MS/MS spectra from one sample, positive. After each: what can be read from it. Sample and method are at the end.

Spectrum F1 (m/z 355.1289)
	95.0491,0.01
	95.0855,0.01
	107.0488,0.01
	107.0855,0.02 "C8H11+"
	109.1013,0.01 "C8H13+"
	119.0852,0.02 "C9H11+"
	133.1012,0.01 "C10H13+"
	147.1163,0.01
	161.0958,0.01
	161.1312,0.01
	175.1121,0.01 "C12H15O+ (C7H4N2O4 lost)"
	179.1064,0.01
	201.0659,0.02 "C11H9N2O2+ (C8H10O3 lost)"
	203.1057,0.01
	215.1070,0.01 "C14H15O2+ (C5H4N2O3 lost)"
	218.0682,0.02
	229.0387,0.02
	229.0609,0.28 "C12H9N2O3+ (C7H10O2 lost)"
	231.0781,0.01
	233.0917,0.03 "C12H13N2O3+ (C7H6O2 lost)"
	246.0639,0.09 "C12H10N2O4+•"
	261.0871,0.30 "C13H13N2O4+ (C6H6O lost)"
	262.0941,0.02
	309.1842,0.02
	337.1397,0.01
	337.1777,0.02
	340.1060,0.06 "C18H16N2O5+•"
	355.1279,1.00 "C19H19N2O5+ precursor"
Call: Ion C19H19N2O5+, likely [M+H]+ of C19H18N2O5; structure open. RT = 8.9 min

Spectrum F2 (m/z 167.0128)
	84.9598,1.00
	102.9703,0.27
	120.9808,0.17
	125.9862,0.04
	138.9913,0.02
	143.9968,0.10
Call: Likely inorganic or metal-containing ion. RT = 8.9 min

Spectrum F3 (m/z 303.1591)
	93.0699,0.16 "C7H9+"
	95.0857,0.23 "C7H11+"
	109.0648,0.14 "C7H9O+ (C11H14O3 lost)"
	119.0856,0.19 "C9H11+ (C9H12O4 lost)"
	121.1012,0.19 "C9H13+ (C9H10O4 lost)"
	145.1009,0.15 "C11H13+ (C7H10O4 lost)"
	157.1014,0.20 "C12H13+ (C6H10O4 lost)"
	159.1175,0.19 "C12H15+ (C6H8O4 lost)"
	171.1170,0.19 "C13H15+ (C5H8O4 lost)"
	173.0962,0.16 "C12H13O+ (C6H10O3 lost)"
	185.1322,0.21 "C14H17+ (C4H6O4 lost)"
	187.1116,0.14 "C13H15O+ (C5H8O3 lost)"
	191.1070,0.17 "C12H15O2+ (C6H8O2 lost)"
	197.1325,0.19 "C15H17+ (C3H6O4 lost)"
	201.1272,0.15 "C14H17O+ (C4H6O3 lost)"
	211.1478,0.16 "C16H19+ (C2H4O4 lost)"
	215.1428,0.27 "C15H19O+ (C3H4O3 lost)"
	229.1225,0.15 "C15H17O2+ (C3H6O2 lost)"
	229.1591,0.15 "C16H21O+ (C2H2O3 lost)"
	239.1430,0.19 "C17H19O+ (CH2O2 + H2O lost)"
	243.1385,0.36 "C16H19O2+ (C2H4O2 lost)"
	243.1747,0.13
	257.1534,0.45 "C17H21O2+ (CH2O2 lost)"
	257.1910,0.21
	267.1743,0.14
	285.1486,0.49 "C18H21O3+ (H2O lost)"
	285.1850,0.58
	303.1587,1.00 "C18H23O4+ precursor"
Call: Ion formula C18H23O4+; adduct and structure open. RT = 8.9 min

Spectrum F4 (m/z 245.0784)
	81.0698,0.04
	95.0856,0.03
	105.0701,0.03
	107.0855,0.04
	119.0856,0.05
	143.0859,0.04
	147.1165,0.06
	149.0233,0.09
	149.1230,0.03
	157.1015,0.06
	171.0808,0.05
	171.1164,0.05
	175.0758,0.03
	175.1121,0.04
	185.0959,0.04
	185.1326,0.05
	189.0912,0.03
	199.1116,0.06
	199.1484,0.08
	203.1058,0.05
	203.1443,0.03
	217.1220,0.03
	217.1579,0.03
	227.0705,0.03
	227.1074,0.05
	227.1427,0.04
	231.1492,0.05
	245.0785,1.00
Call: Ion C12H14NaO4+, likely [M+Na]+ of C12H14O4; structure open. RT = 8.9 min

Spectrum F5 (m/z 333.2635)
	81.0700,0.59 "C6H9+"
	85.0649,0.16 "C5H9O+"
	85.1012,0.20 "C6H13+"
	93.0699,0.26 "C7H9+"
	95.0856,0.58 "C7H11+"
	105.0701,0.17 "C8H9+"
	107.0855,0.26 "C8H11+"
	109.1013,0.45 "C8H13+"
	113.0961,0.27 "C7H13O+"
	119.0855,0.18 "C9H11+"
	121.1012,0.27 "C9H13+"
	123.1166,0.24 "C9H15+"
	127.1121,0.20 "C8H15O+"
	133.1012,0.30 "C10H13+"
	135.1167,0.34 "C10H15+ (C8H22O5 lost)"
	147.1168,0.23 "C11H15+ (C7H22O5 lost)"
	149.1326,0.16 "C11H17+ (C7H20O5 lost)"
	157.1016,0.17 "C12H13+ (C6H24O5 lost)"
	159.1165,0.20 "C12H15+ (C6H22O5 lost)"
	171.1162,0.19 "C13H15+ (C5H22O5 lost)"
	173.1326,0.17 "C13H17+ (C5H20O5 lost)"
	187.1331,0.18 "C10H19O3+ (C8H18O2 lost)"
	269.1894,0.17
	279.2323,1.00 "C18H31O2+ (3 H2O lost)"
	287.1641,0.15
	287.2007,0.22
	315.1590,0.24
	315.1959,0.38
Call: Ion C18H37O5+, likely [M+H]+ of C18H36O5; structure open. Likely class: Fatty Acyls. RT = 9.0 min.
Chance of each structure for C18H36O5 [M+H]+: 9,11,12-trihydroxyoctadecanoic acid, CCCCCCC(O)C(O)CC(O)CCCCCCCC(=O)O (9%) | 10,11,12-trihydroxyoctadecanoic acid, CCCCCCC(O)C(O)C(O)CCCCCCCCC(=O)O (6%) | 9,10,12-trihydroxyoctadecanoic acid, CCCCCCC(O)CC(O)C(O)CCCCCCCC(=O)O (5%) | not listed (80%)

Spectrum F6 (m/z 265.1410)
	81.0701,0.02 "C6H9+ (C7H13NaO4 lost)"
	95.0858,0.03 "C7H11+ (C6H11NaO4 lost)"
	105.0699,0.02 "C8H9+ (C5H13NaO4 lost)"
	107.0857,0.02 "C8H11+ (C5H11NaO4 lost)"
	109.0649,0.02 "C7H9O+ (C6H13NaO3 lost)"
	109.1013,0.02 "C8H13+ (C5H9NaO4 lost)"
	117.0699,0.02 "C9H9+ (C4H13NaO4 lost)"
	119.0857,0.03 "C9H11+ (C4H11NaO4 lost)"
	121.1012,0.02 "C9H13+ (C4H9NaO4 lost)"
	123.0805,0.02 "C8H11O+ (C5H11NaO3 lost)"
	131.0856,0.02 "C10H11+ (C3H11NaO4 lost)"
	133.1012,0.02 "C10H13+ (C3H9NaO4 lost)"
	135.0805,0.02 "C9H11O+ (C4H11NaO3 lost)"
	145.1012,0.04 "C11H13+ (C2H9NaO4 lost)"
	147.1166,0.02 "C11H15+ (C2H7NaO4 lost)"
	149.0599,0.02
	159.1173,0.02 "C12H15+ (CH7NaO4 lost)"
	177.0907,0.03 "C11H13O2+ (C2H9NaO2 lost)"
	177.1279,0.02 "C12H17O+ (CH5NaO3 lost)"
	187.1480,0.03
	201.1270,0.02
	201.1627,0.04
	205.1224,0.03 "C13H17O2+ (H5NaO2 lost)"
	219.1383,0.02
	229.1585,0.02
	247.1332,0.03
	247.1695,0.12
	265.1414,1.00 "C13H22NaO4+ precursor"
Call: Tentative composition C13H22NaO4+. RT = 9.0 min

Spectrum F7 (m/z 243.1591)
	79.0543,0.04
	81.0700,0.19 "C6H9+ (C7H14O4 lost)"
	91.0542,0.07 "C7H7+ (C6H16O4 lost)"
	93.0698,0.04 "C7H9+ (C6H14O4 lost)"
	95.0856,0.06 "C7H11+ (C6H12O4 lost)"
	97.0647,0.06 "C6H9O+ (C7H14O3 lost)"
	105.0699,0.13 "C8H9+ (C5H14O4 lost)"
	107.0854,0.06 "C8H11+ (C5H12O4 lost)"
	109.0650,0.03
	109.1012,0.04
	119.0855,0.13 "C9H11+ (C4H12O4 lost)"
	121.1011,0.09 "C9H13+ (C4H10O4 lost)"
	123.0804,0.02
	123.1168,0.15 "C9H15+ (C4H8O4 lost)"
	129.0699,0.03
	131.0854,0.03
	133.1011,0.08 "C10H13+ (C3H10O4 lost)"
	147.1168,0.79 "C11H15+ (C2H8O4 lost)"
	157.1012,0.14 "C12H13+ (CH10O4 lost)"
	165.1274,0.36 "C11H17O+ (C2H6O3 lost)"
	175.1117,0.20 "C12H15O+ (CH8O3 lost)"
	183.1389,0.03
	189.1638,0.05
	193.1222,0.12 "C12H17O2+ (CH6O2 lost)"
	211.1328,0.07 "C12H19O3+ (CH4O lost)"
	225.1271,0.02
	226.0802,0.04
	229.1435,1.00 "C12H21O4+ (CH2 lost)"
Call: A weak lead: FA 12:2;O2 methyl ester, C13H22O4, [M+H]+. RT = 9.0 min

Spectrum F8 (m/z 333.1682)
	81.0701,0.05 "C6H9+"
	83.0493,0.03 "C5H7O+"
	95.0856,0.06 "C7H11+"
	107.0856,0.06 "C8H11+"
	109.1015,0.03 "C8H13+"
	119.0858,0.05 "C9H11+"
	121.1012,0.05 "C9H13+"
	133.1014,0.04 "C10H13+"
	145.1012,0.03 "C11H13+ (C8H12O5 lost)"
	147.1173,0.04 "C11H15+ (C8H10O5 lost)"
	157.1016,0.05 "C12H13+ (C7H12O5 lost)"
	159.1171,0.05 "C12H15+ (C7H10O5 lost)"
	161.0963,0.03 "C11H13O+ (C8H12O4 lost)"
	173.1326,0.04 "C13H17+ (C6H8O5 lost)"
	185.1329,0.05 "C14H17+ (C5H8O5 lost)"
	189.1274,0.03 "C13H17O+ (C6H8O4 lost)"
	203.1069,0.03 "C13H15O2+ (C6H10O3 lost)"
	213.1279,0.03 "C15H17O+ (C4H8O4 lost)"
	269.1549,0.04
	269.1901,0.05
	273.1504,0.03
	273.1860,0.06
	287.1651,0.05 "C18H23O3+ (CH2O2 lost)"
	287.2008,0.08
	297.1850,0.05
	315.1598,0.08 "C19H23O4+ (H2O lost)"
	315.1964,0.15
	333.1683,1.00 "C19H25O5+ precursor"
Call: Tentative composition C19H25O5+. A better scan would help confirm this. RT = 9.1 min

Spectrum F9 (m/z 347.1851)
	81.0702,0.14 "C6H9+"
	95.0857,0.17 "C7H11+"
	107.0857,0.23 "C8H11+"
	119.0858,0.18 "C9H11+"
	123.0805,0.12 "C8H11O+"
	145.1012,0.18 "C11H13+"
	149.0964,0.15 "C10H13O+ (C10H14O4 lost)"
	156.1383,0.40
	157.1013,0.19 "C12H13+ (C8H14O5 lost)"
	157.1422,0.29
	171.1169,0.13 "C13H15+ (C7H12O5 lost)"
	184.1332,0.49
	185.1362,0.51
	237.1640,0.12 "C18H21+ (C2H6O5 lost)"
	241.1589,0.12 "C17H21O+ (C3H6O4 lost)"
	255.1372,0.13 "C17H19O2+ (C3H8O3 lost)"
	255.1747,0.16 "C18H23O+ (C2H4O4 lost)"
	265.1593,0.14 "C19H21O+ (CH6O4 lost)"
	283.1699,0.31 "C19H23O2+ (CH2O2 + H2O lost)"
	285.1848,0.13 "C19H25O2+ (CH2O3 lost)"
	287.1647,0.14 "C18H23O3+ (C2H4O2 lost)"
	301.1800,0.37 "C19H25O3+ (CH2O2 lost)"
	311.1644,0.25 "C20H23O3+ (2 H2O lost)"
	311.1971,0.13
	329.1382,0.14
	329.1746,0.42 "C20H25O4+ (H2O lost)"
	329.2118,0.17
	347.1848,1.00 "C20H27O5+ precursor"
Call: Ion formula C20H27O5+; adduct and structure open. RT = 9.1 min

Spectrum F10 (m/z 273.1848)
	81.0702,0.12 "C6H9+ (C12H16O2 lost)"
	95.0856,0.14 "C7H11+ (C11H14O2 lost)"
	107.0855,0.16 "C8H11+ (C10H14O2 lost)"
	119.0857,0.15 "C9H11+ (C9H14O2 lost)"
	121.1013,0.11 "C9H13+ (C9H12O2 lost)"
	133.1013,0.11 "C10H13+ (C8H12O2 lost)"
	145.1014,0.19 "C11H13+ (C7H12O2 lost)"
	147.1169,0.13 "C11H15+ (C7H10O2 lost)"
	157.1012,0.15 "C12H13+ (C6H12O2 lost)"
	159.1171,0.10 "C12H15+ (C6H10O2 lost)"
	171.1166,0.20 "C13H15+ (C5H10O2 lost)"
	173.1325,0.11 "C13H17+ (C5H8O2 lost)"
	175.1120,0.12 "C12H15O+ (C6H10O lost)"
	185.1329,0.14 "C14H17+ (C4H8O2 lost)"
	187.1486,0.15 "C14H19+ (C4H6O2 lost)"
	189.1275,0.11 "C13H17O+ (C5H8O lost)"
	199.1119,0.09 "C14H15O+ (C4H10O lost)"
	211.1487,0.11 "C16H19+ (C2H6O2 lost)"
	213.1272,0.11 "C15H17O+ (C3H8O lost)"
	213.1632,0.17 "C16H21+ (C2H4O2 lost)"
	215.1437,0.12 "C15H19O+ (C3H6O lost)"
	223.1698,0.14 "C14H23O2+ (C4H2 lost)"
	229.1590,0.17 "C16H21O+ (C2H4O lost)"
	231.1741,0.23 "C16H23O+ (C2H2O lost)"
	255.1385,0.12
	255.1747,0.21 "C18H23O+ (H2O lost)"
	255.2511,0.35
	273.1853,1.00 "C18H25O2+ precursor"
Call: Ion formula C18H25O2+; adduct and structure open. RT = 9.1 min

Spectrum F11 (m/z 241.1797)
	79.0544,0.10 "C6H7+ (C8H18O3 lost)"
	81.0700,0.22 "C6H9+ (C8H16O3 lost)"
	83.0857,0.09 "C6H11+ (C8H14O3 lost)"
	91.0542,0.10 "C7H7+ (C7H18O3 lost)"
	93.0699,0.15 "C7H9+ (C7H16O3 lost)"
	95.0855,0.26 "C7H11+ (C7H14O3 lost)"
	97.0648,0.23 "C6H9O+ (C8H16O2 lost)"
	105.0699,0.19 "C8H9+ (C6H16O3 lost)"
	107.0855,0.16 "C8H11+ (C6H14O3 lost)"
	109.1012,0.12 "C8H13+ (C6H12O3 lost)"
	111.0804,0.09 "C7H11O+ (C7H14O2 lost)"
	119.0855,0.10 "C9H11+ (C5H14O3 lost)"
	121.1011,0.36 "C9H13+ (C5H12O3 lost)"
	123.0803,0.09 "C8H11O+ (C6H14O2 lost)"
	125.0960,0.07 "C8H13O+ (C6H12O2 lost)"
	131.0855,0.27 "C10H11+ (C4H14O3 lost)"
	135.1169,0.09 "C10H15+ (C4H10O3 lost)"
	141.0909,0.07 "C8H13O2+ (C6H12O lost)"
	145.1011,0.21 "C11H13+ (C3H12O3 lost)"
	147.1168,0.73 "C11H15+ (C3H10O3 lost)"
	163.1479,0.07 "C12H19+ (C2H6O3 lost)"
	165.1273,0.05 "C11H17O+ (C3H8O2 lost)"
	177.1639,0.06 "C13H21+ (CH2O2 + H2O lost)"
	187.1481,0.72 "C14H19+ (3 H2O lost)"
	200.2372,0.61
	205.1587,0.19 "C14H21O+ (2 H2O lost)"
	223.1693,1.00 "C14H23O2+ (H2O lost)"
	241.1799,0.14 "C14H25O3+ precursor"
Call: A weak lead: FA 14:2;O, C14H24O3, [M+H]+. RT = 9.2 min

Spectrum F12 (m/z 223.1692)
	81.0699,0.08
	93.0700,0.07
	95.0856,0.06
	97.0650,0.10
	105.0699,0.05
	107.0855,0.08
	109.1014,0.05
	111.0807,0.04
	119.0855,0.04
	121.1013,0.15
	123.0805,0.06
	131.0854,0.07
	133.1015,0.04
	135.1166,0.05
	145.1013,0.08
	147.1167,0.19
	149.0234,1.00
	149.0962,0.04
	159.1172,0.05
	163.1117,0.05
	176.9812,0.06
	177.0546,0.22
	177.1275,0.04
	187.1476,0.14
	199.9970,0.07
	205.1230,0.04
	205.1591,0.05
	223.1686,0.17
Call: Ion formula C14H23O2+; adduct and structure open. Some main peaks are unassigned, so the spectrum may be mixed. RT = 9.2 min

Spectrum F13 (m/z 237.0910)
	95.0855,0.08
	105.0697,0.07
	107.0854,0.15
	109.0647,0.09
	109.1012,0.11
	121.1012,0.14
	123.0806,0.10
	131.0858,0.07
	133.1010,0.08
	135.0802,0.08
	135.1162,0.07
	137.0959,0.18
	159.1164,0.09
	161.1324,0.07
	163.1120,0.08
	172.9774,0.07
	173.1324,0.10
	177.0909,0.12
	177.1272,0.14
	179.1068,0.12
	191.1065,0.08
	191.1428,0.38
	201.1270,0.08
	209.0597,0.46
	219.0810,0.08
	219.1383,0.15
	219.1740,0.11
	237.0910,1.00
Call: Ion C16H13O2+, likely [M+H]+ of C16H12O2; structure open. RT = 9.2 min

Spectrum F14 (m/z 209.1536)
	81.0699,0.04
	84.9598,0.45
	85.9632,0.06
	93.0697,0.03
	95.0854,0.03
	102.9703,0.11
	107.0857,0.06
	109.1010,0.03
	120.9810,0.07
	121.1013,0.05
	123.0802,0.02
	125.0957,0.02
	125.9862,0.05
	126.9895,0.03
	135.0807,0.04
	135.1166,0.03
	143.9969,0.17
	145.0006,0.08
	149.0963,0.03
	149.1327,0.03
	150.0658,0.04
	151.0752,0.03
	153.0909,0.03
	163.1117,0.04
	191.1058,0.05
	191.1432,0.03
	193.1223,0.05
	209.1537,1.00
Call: Ion formula C13H21O2+; adduct and structure open. A better scan would help confirm this. RT = 9.3 min

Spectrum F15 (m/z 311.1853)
	111.0441,0.05 "C6H7O2+"
	153.0547,0.09 "C8H9O3+ (C9H18O2 lost)"
	181.0497,0.05 "C9H9O4+ (C8H18O lost)"
	181.1222,0.03
	191.1065,0.05 "C12H15O2+ (C5H12O3 lost)"
	209.1172,1.00 "C12H17O3+ (C5H10O2 lost)"
	237.1122,0.71 "C13H17O4+ (C4H10O lost)"
	255.1227,0.12 "C13H19O5+ (C4H8 lost)"
	293.1751,0.05 "C17H25O4+ (H2O lost)"
Call: Ion C17H27O5+, likely [M+H]+ of C17H26O5; structure open. RT = 9.3 min

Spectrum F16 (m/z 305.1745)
	83.0492,0.15 "C5H7O+"
	89.0233,0.02
	89.0596,0.28
	97.0647,0.08 "C6H9O+"
	99.0803,0.04 "C6H11O+"
	101.0596,0.03
	101.0960,0.03
	103.0388,0.03
	107.0701,0.04 "C4H11O3+ (C14H14O lost)"
	111.0439,0.66 "C6H7O2+ (C12H18O2 lost)"
	115.0752,0.47 "C6H11O2+ (C12H14O2 lost)"
	127.0752,0.03
	129.0544,0.29 "C6H9O3+ (C12H16O lost)"
	143.0701,0.22 "C7H11O3+ (C11H14O lost)"
	145.1221,0.13 "C8H17O2+ (C10H8O2 lost)"
	155.0701,0.62 "C8H11O3+ (C10H14O lost)"
	157.0858,0.02
	161.0807,0.21 "C7H13O4+ (C11H12 lost)"
	163.1327,0.12 "C8H19O3+ (C10H6O lost)"
	173.0807,0.03
	187.0963,1.00 "C9H15O4+ (C9H10 lost)"
	217.1068,0.04
Call: Tentative composition C18H25O4+. RT = 9.3 min

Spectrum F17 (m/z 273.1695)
	83.0492,0.06 "C5H7O+ (C9H18O4 lost)"
	83.0857,0.04
	85.0649,0.04
	89.0598,0.41 "C4H9O2+ (C10H16O3 lost)"
	93.0699,0.03
	101.0961,0.13 "C6H13O+ (C8H12O4 lost)"
	105.0699,0.02
	107.0703,0.27 "C4H11O3+ (C10H14O2 lost)"
	111.0441,0.25 "C6H7O2+ (C8H18O3 lost)"
	113.0597,0.04 "C6H9O2+ (C8H16O3 lost)"
	119.0856,0.03
	121.1013,0.06 "C9H13+ (C5H12O5 lost)"
	127.0752,0.04
	129.0548,0.04
	133.0648,0.04 "C9H9O+ (C5H16O4 lost)"
	139.0752,0.02
	145.1224,0.05 "C8H17O2+ (C6H8O3 lost)"
	155.0703,1.00 "C8H11O3+ (C6H14O2 lost)"
	157.0861,0.08 "C8H13O3+ (C6H12O2 lost)"
	157.1009,0.04
	163.1329,0.46 "C8H19O3+ (C6H6O2 lost)"
	171.1160,0.03
	173.1326,0.03
	185.1324,0.02
	213.1278,0.02
	213.1628,0.03
	215.1429,0.04
	255.1754,0.02
Call: Tentative composition C14H25O5+. RT = 9.3 min.
Chance of each structure for C14H26O6 [M+H-H2O]+: 6-[2-(2-butoxyethoxy)ethoxy]-6-oxohexanoic acid, CCCCOCCOCCOC(=O)CCCCC(=O)O (14%) | not listed (86%)

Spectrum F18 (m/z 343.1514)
	81.0699,0.13 "C6H9+"
	93.0702,0.15 "C7H9+"
	95.0158,0.24
	95.0859,0.20 "C7H11+"
	105.0700,0.18 "C8H9+"
	109.1011,0.22 "C8H13+"
	119.0858,0.19 "C9H11+"
	121.1012,0.23 "C9H13+"
	137.0965,0.14 "C9H13O+"
	145.1012,0.14 "C11H13+ (C4H15KO6 lost)"
	147.1169,0.14 "C11H15+ (C4H13KO6 lost)"
	157.1013,0.28 "C12H13+ (C3H15KO6 lost)"
	159.1171,0.20 "C12H15+ (C3H13KO6 lost)"
	169.1017,0.15 "C13H13+ (C2H15KO6 lost)"
	171.1174,0.27 "C13H15+ (C2H13KO6 lost)"
	185.1330,0.13 "C14H17+ (CH11KO6 lost)"
	195.1176,0.15
	223.1497,0.17
	240.2327,0.16
	241.1228,0.16
	265.1591,0.16
	279.1727,0.16
	297.1515,0.17
	297.1844,0.40
	315.1985,0.13
	325.1797,0.53
	325.2168,0.22
	343.1515,1.00 "C15H28KO6+ precursor"
Call: Ion formula C15H28KO6+; adduct and structure open. Another ion of the same compound would help confirm this. RT = 9.4 min

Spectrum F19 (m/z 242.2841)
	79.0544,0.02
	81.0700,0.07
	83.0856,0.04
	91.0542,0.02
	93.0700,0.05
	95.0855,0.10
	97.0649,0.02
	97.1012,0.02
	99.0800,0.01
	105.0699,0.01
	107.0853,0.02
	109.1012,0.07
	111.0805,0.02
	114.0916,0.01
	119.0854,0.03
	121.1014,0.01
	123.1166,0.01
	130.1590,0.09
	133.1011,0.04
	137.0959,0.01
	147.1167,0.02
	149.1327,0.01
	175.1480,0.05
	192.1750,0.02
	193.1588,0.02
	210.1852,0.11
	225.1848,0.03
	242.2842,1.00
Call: Tentative composition C16H36N+. RT = 9.4 min

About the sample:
Source given for the study: environmental samples
MS platform: Q Exactive
Setting: AMZ
Method: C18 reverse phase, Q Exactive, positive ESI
Latitude and longitude as deposited: 18.50 N, 108.50 W
Extract: solid phase extraction (PPL), methanol
Material: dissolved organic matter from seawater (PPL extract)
Data set: Lab ETNP 2017 and 2018
